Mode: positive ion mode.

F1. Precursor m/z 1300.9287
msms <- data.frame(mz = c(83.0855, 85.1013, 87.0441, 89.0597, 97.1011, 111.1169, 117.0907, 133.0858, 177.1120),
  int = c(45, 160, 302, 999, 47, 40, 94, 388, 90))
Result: C64H134NO24+; most likely C64H130O24 as [M+NH4]+. No structure assigned. Retention time: 8.1 min.
Candidates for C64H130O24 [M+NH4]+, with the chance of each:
- CCCCCCCCCCCCCCCCCCOCCOCCOCCOCCOCCOCCOCCOCCOCCOCCOCCOCCOCCOCCOCCOCCOCCOCCOCCOCCOCCOCCOCCO: 0.49
- something else: 0.51
Annotated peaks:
- 83.0855 C6H11+
- 85.1013 C6H13+
- 87.0441 C4H7O2+
- 89.0597 C4H9O2+
- 97.1011 C7H13+
- 111.1169 C8H15+
- 117.0907 C6H13O2+
- 133.0858 C6H13O3+
- 177.1120 C8H17O4+

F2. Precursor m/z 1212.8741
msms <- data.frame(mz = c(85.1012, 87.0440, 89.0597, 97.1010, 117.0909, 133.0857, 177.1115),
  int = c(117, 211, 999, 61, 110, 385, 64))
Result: [M+NH4]+ of C60H122O22; a weak lead is CCCCCCCCCCCCCCCCCCOCCOCCOCCOCCOCCOCCOCCOCCOCCOCCOCCOCCOCCOCCOCCOCCOCCOCCOCCOCCOCCO or something close to it. Retention time: 8.1 min.
Candidates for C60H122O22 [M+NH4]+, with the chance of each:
- CCCCCCCCCCCCCCCCCCOCCOCCOCCOCCOCCOCCOCCOCCOCCOCCOCCOCCOCCOCCOCCOCCOCCOCCOCCOCCOCCO: 0.42
- something else: 0.58
Annotated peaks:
- 85.1012 C6H13+
- 87.0440 C4H7O2+
- 89.0597 C4H9O2+
- 97.1010 C7H13+
- 117.0909 C6H13O2+
- 133.0857 C6H13O3+
- 177.1115 C8H17O4+

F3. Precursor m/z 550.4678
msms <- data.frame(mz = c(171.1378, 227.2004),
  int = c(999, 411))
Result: Tentative composition C30H64NO7+. This ion alone may not settle the call. Retention time: 8.5 min.
Annotated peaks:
- 171.1378 C10H19O2+
- 227.2004 C14H27O2+

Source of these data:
Study organism: Homo sapiens
Instrument: Q Exactive
Material: surface swab
Setting: house
Extract: ethanol
Dataset: Homechem LCMS data
Accession: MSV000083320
